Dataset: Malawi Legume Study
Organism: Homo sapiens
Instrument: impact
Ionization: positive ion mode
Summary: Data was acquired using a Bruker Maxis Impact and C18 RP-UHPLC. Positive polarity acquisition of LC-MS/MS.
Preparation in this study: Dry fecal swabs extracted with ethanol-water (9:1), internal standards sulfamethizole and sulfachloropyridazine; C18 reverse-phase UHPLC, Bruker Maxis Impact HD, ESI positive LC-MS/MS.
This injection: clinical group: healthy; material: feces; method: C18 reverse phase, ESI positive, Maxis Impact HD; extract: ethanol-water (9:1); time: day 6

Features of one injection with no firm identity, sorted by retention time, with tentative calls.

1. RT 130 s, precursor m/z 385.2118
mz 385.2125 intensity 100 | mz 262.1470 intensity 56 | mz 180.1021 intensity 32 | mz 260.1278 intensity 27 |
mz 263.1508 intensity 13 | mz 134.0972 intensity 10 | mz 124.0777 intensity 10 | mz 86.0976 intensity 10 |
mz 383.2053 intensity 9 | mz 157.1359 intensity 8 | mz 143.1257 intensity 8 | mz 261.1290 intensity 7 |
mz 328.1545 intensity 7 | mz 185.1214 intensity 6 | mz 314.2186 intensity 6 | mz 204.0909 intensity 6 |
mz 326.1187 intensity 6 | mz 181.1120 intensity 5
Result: Best ion formula, uncertain: C22H29N2O4+.
Annotated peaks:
86.0976 C5H12N+
134.0972 C9H12N+
180.1021 C10H14NO2+
260.1278 C15H18NO3+ loss of C7H11NO
328.1545 C19H22NO4+ loss of C3H7N

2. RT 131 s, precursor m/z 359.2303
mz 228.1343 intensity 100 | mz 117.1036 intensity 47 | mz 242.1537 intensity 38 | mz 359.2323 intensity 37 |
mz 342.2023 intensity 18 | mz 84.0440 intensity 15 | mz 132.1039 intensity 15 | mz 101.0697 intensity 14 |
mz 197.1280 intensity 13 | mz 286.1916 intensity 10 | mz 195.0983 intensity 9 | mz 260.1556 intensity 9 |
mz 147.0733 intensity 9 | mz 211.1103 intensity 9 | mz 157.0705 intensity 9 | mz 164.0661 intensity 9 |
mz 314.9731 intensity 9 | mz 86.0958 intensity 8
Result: Best ion formula, uncertain: C16H31N4O5+.
Annotated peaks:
84.0440 C4H6NO+
86.0958 C5H12N+
117.1036 C5H13N2O+
164.0661 C4H10N3O4+ loss of C12H21NO
195.0983 C6H15N2O5+ loss of C10H16N2
197.1280 C10H17N2O2+ loss of C6H14N2O3
228.1343 C10H18N3O3+ loss of C6H13NO2
342.2023 C16H28N3O5+ loss of NH3
359.2323 precursor
Chance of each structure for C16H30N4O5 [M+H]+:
Val-Gln-Leu, CC(C)CC(NC(=O)C(CCC(N)=O)NC(=O)C(N)C(C)C)C(=O)O (0.15)
Val-Gln-Ile, CCC(C)C(NC(=O)C(CCC(N)=O)NC(=O)C(N)C(C)C)C(=O)O (0.07)
other (0.78)

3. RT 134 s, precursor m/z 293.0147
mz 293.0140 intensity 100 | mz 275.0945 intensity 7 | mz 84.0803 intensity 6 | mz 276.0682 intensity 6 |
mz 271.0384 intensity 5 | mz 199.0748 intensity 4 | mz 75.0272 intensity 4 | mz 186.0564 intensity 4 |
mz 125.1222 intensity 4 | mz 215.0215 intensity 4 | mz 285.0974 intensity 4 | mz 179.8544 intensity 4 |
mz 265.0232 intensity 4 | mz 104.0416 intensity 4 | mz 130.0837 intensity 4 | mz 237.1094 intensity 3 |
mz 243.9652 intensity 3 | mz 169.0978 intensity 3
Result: Best ion formula, uncertain: C9H10N4NaO2S2+. This scan alone may not settle the call.

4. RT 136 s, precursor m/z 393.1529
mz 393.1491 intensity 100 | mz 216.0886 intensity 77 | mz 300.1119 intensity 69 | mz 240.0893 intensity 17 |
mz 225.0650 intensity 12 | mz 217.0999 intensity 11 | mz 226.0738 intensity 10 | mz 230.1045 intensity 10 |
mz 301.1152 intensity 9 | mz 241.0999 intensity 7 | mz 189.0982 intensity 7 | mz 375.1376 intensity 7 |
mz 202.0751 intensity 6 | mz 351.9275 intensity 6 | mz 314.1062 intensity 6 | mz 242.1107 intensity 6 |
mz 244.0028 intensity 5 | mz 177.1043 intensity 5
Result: Best ion formula, uncertain: C16H21N6O6+. This scan alone may not settle the call.
Annotated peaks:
189.0982 C6H13N4O3+
216.0886 C10H10N5O+ loss of C6H11NO5
225.0650 C13H9N2O2+ loss of C3H12N4O4
230.1045 C11H12N5O+ loss of C5H9NO5
393.1491 precursor
Chance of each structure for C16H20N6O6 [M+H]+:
COC(=O)NC(C(=O)OC)C(O)Cc1c(C)nc2n(C)c3nc[nH]c3c(=O)n12 (0.25)
other (0.75)

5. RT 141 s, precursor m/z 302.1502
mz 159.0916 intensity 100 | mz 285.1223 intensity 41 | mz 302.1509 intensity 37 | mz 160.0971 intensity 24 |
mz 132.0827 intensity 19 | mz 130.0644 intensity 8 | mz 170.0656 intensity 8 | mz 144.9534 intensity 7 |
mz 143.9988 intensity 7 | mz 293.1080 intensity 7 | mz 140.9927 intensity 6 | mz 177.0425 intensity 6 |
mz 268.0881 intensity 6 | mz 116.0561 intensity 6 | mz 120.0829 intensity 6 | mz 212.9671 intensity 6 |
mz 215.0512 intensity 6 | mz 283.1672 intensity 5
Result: [M+H]+ of C16H19N3O3; a weak lead is trp-pro, NC(Cc1c[nH]c2ccccc12)C(=O)N1CCCC1C(=O)O or something close to it. Class: Carboxylic acids and derivatives.
Annotated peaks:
130.0644 C9H8N+ loss of C7H12N2O3
159.0916 C10H11N2+ loss of C6H9NO3
285.1223 C16H17N2O3+ loss of NH3
302.1509 precursor
Chance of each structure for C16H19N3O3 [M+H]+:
trp-pro, NC(Cc1c[nH]c2ccccc12)C(=O)N1CCCC1C(=O)O (0.45)
NC(Cc1cc2ccccc2[nH]1)C(=O)N1CCCC1C(=O)O (0.03)
other (0.52)

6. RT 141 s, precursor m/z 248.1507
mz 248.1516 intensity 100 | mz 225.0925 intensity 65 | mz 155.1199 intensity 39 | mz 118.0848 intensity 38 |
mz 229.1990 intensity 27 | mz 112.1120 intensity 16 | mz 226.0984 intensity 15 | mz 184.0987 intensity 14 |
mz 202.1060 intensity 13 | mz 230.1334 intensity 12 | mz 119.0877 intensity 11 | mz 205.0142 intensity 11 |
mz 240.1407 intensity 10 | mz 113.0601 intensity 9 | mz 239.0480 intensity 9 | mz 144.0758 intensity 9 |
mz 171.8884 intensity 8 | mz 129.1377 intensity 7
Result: Ion formula C11H22NO5+; adduct and structure open. This scan alone may not settle the call. Much of the strong signal is not assigned to this ion.

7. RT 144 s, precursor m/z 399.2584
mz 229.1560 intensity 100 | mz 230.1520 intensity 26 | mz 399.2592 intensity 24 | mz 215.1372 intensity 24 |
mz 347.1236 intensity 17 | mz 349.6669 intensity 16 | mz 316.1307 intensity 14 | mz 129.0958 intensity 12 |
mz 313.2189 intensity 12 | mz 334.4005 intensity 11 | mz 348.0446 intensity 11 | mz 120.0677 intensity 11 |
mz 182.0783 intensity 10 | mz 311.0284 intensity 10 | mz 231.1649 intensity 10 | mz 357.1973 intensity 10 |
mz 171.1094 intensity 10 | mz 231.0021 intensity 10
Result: C19H35N4O5+; most likely C19H34N4O5 as [M+H]+. No structure assigned. This scan alone may not settle the call.
Annotated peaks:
182.0783 C4H12N3O5+
229.1560 C11H21N2O3+ loss of C8H14N2O2
399.2592 precursor
Chance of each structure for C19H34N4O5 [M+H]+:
CCC(C)C(NC(=O)C(C)N)C(=O)N1CCCC1C(=O)NC(C(=O)O)C(C)C (in silico) (0.05)
CC(C)CC(NC(=O)C(C)N)C(=O)N1CCCC1C(=O)NC(C(=O)O)C(C)C (in silico) (0.03)
CC(C)CC(N)C(=O)NC(C)C(=O)N1CCCC1C(=O)NC(C(=O)O)C(C)C (in silico) (0.03)
other (0.89)

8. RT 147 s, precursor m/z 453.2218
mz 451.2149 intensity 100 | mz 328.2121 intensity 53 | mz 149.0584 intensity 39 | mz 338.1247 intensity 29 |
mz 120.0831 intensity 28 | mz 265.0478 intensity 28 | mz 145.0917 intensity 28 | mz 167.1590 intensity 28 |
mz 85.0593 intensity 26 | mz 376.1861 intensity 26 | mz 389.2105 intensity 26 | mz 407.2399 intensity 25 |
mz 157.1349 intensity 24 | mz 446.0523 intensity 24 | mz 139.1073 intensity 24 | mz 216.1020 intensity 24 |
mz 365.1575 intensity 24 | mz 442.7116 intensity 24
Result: Fragments with one fitting formula: 157.1349 C8H17N2O+. No formula scored well. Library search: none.

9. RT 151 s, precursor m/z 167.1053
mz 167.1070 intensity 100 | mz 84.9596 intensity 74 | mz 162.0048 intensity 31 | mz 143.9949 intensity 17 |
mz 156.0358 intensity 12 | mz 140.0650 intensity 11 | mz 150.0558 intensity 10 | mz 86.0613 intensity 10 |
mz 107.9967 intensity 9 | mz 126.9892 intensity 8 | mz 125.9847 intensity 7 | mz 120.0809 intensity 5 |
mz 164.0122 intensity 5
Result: Fragments with one fitting formula: 120.0809 C8H10N+. No formula scored well. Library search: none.

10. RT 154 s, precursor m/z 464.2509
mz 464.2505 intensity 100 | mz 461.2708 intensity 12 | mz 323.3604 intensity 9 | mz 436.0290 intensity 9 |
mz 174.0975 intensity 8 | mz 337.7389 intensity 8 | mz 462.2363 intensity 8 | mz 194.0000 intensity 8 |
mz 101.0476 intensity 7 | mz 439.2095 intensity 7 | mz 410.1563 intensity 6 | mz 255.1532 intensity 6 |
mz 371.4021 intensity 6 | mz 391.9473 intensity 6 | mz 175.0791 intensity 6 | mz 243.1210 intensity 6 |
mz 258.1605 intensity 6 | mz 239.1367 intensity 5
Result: Ion formula C25H35N3NaO4+; adduct and structure open. This ion alone may not settle the call.

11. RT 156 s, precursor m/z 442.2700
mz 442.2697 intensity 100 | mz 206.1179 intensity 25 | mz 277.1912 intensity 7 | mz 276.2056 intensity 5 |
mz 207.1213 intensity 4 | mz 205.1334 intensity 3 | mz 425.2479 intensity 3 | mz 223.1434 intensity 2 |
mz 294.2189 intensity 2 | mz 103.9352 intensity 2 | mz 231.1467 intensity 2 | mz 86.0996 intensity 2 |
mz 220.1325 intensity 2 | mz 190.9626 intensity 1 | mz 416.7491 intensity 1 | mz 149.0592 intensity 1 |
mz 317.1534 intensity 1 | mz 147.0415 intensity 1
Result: C25H36N3O4+; most likely C25H35N3O4 as [M+H]+. No structure assigned. Class: Phenols.
Annotated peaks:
149.0592 C9H9O2+
205.1334 C12H17N2O+
206.1179 C12H16NO2+
220.1325 C13H18NO2+
223.1434 C12H19N2O2+
276.2056 C16H26N3O+ loss of C9H10O3
277.1912 C16H25N2O2+ loss of C9H11NO2
294.2189 C16H28N3O2+ loss of C9H8O2
317.1534 C22H21O2+ loss of C3H15N3O2
442.2697 precursor
Chance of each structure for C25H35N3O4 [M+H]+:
NCCCCN(CCCNC(=O)CCc1ccc(O)cc1)C(=O)CCc1ccc(O)cc1 (in silico) (0.11)
O=C(CCc1ccc(O)cc1)NCCCCNCCCNC(=O)CCc1ccc(O)cc1 (in silico) (0.05)
other (0.84)

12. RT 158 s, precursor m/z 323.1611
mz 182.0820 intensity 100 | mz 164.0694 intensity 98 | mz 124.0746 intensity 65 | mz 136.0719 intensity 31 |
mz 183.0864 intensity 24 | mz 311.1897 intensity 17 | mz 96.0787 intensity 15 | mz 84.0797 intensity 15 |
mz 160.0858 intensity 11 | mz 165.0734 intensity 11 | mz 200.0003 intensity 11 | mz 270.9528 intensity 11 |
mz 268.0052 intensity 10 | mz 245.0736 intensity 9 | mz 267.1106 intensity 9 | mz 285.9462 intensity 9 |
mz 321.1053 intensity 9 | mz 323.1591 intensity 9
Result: Best ion formula, uncertain: C16H23N2O5+.
Annotated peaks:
84.0797 C5H10N+
124.0746 C7H10NO+ loss of C9H13NO4
164.0694 C9H10NO2+ loss of C7H13NO3
182.0820 C9H12NO3+ loss of C7H11NO2
323.1591 precursor

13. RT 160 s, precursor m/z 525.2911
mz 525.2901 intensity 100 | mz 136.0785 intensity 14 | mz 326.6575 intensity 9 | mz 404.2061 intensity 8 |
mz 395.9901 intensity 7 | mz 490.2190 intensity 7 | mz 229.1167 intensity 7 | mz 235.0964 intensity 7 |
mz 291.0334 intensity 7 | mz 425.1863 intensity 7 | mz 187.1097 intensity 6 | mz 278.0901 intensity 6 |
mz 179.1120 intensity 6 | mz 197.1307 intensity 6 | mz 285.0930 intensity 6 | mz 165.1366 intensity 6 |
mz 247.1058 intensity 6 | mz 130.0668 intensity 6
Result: Best ion formula, uncertain: C22H46NaO12+. This ion alone may not settle the call.

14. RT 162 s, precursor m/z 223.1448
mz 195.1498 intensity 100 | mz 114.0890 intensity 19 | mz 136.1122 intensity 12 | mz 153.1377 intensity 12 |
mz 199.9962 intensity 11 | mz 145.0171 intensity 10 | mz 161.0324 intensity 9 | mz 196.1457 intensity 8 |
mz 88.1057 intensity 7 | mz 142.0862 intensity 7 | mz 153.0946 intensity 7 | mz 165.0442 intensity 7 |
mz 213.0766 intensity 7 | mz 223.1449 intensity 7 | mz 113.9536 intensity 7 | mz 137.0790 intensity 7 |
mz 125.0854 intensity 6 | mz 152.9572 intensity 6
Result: Best ion formula, uncertain: C12H19N2O2+.
Annotated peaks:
136.1122 C9H14N+ loss of C3H5NO2
142.0862 C7H12NO2+ loss of C5H7N
153.1377 C9H17N2+ loss of C3H2O2
195.1498 C11H19N2O+ loss of CO
223.1449 precursor

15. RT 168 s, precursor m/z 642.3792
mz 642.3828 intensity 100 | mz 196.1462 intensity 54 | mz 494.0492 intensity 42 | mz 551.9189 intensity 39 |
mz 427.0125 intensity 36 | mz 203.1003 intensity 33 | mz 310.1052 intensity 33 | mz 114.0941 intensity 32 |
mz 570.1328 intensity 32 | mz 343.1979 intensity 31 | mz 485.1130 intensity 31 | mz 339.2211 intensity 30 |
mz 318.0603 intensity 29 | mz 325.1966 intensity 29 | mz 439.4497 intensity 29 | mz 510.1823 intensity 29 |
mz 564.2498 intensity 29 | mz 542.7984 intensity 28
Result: Best ion formula, uncertain: C29H52N7O9+. This scan alone may not settle the call.

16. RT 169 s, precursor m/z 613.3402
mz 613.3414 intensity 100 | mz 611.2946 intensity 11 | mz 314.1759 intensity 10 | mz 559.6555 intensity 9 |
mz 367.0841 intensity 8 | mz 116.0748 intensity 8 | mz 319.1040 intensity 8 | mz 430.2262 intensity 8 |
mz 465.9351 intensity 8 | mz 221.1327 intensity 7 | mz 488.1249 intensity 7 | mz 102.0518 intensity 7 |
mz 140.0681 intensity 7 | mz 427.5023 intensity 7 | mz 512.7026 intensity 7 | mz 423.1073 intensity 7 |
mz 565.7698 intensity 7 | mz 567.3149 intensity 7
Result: Best ion formula, uncertain: C26H54NaO14+. This ion alone may not settle the call.

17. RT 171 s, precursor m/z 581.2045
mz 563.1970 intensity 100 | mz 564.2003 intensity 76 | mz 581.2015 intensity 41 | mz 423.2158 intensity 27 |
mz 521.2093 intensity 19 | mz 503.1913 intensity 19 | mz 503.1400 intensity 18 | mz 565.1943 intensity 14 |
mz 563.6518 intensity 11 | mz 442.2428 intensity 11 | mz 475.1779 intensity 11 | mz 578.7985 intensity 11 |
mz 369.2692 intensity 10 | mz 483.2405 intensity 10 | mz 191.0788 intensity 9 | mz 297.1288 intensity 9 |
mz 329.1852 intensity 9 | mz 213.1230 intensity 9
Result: Precursor loses H2O to 563.1970. No formula scored well. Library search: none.

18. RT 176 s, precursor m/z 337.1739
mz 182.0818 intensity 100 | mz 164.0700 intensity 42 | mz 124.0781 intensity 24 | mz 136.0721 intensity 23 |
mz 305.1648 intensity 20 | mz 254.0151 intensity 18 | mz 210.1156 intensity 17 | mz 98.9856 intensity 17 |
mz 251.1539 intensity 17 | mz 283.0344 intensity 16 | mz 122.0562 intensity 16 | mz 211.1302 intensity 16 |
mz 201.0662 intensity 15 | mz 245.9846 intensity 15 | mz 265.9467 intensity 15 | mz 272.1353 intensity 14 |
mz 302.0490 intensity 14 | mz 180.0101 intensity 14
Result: Best ion formula, uncertain: C17H25N2O5+. This scan alone may not settle the call.

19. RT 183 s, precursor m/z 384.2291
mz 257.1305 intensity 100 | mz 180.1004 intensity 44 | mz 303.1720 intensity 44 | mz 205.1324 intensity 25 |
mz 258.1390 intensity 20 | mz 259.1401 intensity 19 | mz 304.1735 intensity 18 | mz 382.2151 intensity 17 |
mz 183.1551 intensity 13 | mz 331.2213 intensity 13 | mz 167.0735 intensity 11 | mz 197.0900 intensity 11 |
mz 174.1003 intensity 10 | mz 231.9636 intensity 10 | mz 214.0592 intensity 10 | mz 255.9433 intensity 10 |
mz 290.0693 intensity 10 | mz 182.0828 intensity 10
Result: No formula scored well. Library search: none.

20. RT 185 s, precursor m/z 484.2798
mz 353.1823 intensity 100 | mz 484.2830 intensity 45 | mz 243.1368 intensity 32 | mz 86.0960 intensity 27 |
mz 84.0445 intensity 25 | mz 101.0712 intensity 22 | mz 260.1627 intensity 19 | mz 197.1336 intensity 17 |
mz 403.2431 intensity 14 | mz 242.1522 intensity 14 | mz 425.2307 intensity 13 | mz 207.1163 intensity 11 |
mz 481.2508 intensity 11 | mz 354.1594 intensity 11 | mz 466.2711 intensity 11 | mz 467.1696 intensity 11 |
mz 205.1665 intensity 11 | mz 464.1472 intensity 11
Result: Best ion formula, uncertain: C27H38N3O5+. This scan alone may not settle the call.
Annotated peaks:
84.0445 C4H6NO+
86.0960 C5H12N+
101.0712 C4H9N2O+
197.1336 C15H17+
207.1163 C16H15+
425.2307 C26H33O5+ loss of CH5N3
466.2711 C27H36N3O4+ loss of H2O
484.2830 precursor
Chance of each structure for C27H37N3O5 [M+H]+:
CC(=O)NCCCCN(CCCNC(=O)CCc1ccc(O)cc1)C(=O)CCc1ccc(O)cc1 (0.30)
other (0.70)

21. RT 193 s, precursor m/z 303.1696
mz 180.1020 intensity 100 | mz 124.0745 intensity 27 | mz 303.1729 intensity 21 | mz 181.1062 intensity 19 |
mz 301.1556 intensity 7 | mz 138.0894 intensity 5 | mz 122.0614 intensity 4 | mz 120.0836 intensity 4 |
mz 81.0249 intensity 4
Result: C17H23N2O3+; most likely C17H22N2O3 as [M+H]+. No structure assigned. This scan alone may not settle the call.
Annotated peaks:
122.0614 C7H8NO+ loss of C10H15NO2
124.0745 C7H10NO+ loss of C10H13NO2
180.1020 C10H14NO2+ loss of C7H9NO
303.1729 precursor

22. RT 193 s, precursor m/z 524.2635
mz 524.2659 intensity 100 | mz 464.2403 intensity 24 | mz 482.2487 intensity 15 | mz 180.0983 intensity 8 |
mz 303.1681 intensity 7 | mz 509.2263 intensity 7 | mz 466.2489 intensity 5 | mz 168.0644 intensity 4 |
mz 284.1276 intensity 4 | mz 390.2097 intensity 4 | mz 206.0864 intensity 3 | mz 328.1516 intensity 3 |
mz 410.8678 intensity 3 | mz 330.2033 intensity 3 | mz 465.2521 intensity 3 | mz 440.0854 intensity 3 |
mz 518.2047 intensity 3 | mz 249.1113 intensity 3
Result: Precursor loses C2H4O2 to 464.2403. Formula candidates: C23H43NO10P+ 0.12. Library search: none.

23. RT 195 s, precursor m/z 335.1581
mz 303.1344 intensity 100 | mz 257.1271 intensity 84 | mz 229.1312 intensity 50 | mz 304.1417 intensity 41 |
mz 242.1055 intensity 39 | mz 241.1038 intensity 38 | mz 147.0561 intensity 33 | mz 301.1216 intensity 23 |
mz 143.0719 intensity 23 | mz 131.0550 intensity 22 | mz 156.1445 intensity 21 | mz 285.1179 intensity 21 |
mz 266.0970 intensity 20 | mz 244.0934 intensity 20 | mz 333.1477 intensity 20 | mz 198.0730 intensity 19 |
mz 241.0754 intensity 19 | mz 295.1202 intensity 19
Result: Best ion formula, uncertain: C17H23N2O5+. This scan alone may not settle the call.
Annotated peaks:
147.0561 C8H7N2O+ loss of C9H16O4
257.1271 C15H17N2O2+ loss of C2H6O3
303.1344 C16H19N2O4+ loss of CH4O

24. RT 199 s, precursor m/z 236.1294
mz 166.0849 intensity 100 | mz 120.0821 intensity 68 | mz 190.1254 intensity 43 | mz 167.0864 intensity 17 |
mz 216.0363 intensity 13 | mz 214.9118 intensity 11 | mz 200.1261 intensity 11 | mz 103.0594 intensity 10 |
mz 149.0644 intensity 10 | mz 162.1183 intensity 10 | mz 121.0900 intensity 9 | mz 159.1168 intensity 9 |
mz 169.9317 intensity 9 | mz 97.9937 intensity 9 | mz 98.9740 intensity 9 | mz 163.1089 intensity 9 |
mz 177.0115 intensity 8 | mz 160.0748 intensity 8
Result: C13H18NO3+; most likely C13H17NO3 as [M+H]+. No structure assigned.

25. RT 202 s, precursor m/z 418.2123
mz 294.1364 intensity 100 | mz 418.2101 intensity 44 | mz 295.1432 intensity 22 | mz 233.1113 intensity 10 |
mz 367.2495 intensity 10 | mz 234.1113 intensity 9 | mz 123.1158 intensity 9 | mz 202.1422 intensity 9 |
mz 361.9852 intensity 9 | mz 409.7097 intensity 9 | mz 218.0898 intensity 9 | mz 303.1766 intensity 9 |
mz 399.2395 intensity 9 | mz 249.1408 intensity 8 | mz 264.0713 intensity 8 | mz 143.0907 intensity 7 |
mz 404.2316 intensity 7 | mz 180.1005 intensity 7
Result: Best ion formula, uncertain: C25H28N3O3+.
Annotated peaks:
123.1158 C9H15+
234.1113 C13H16NO3+ loss of C12H12N2
295.1432 C18H19N2O2+ loss of C7H9NO
303.1766 C22H23O+ loss of C3H5N3O2
418.2101 precursor
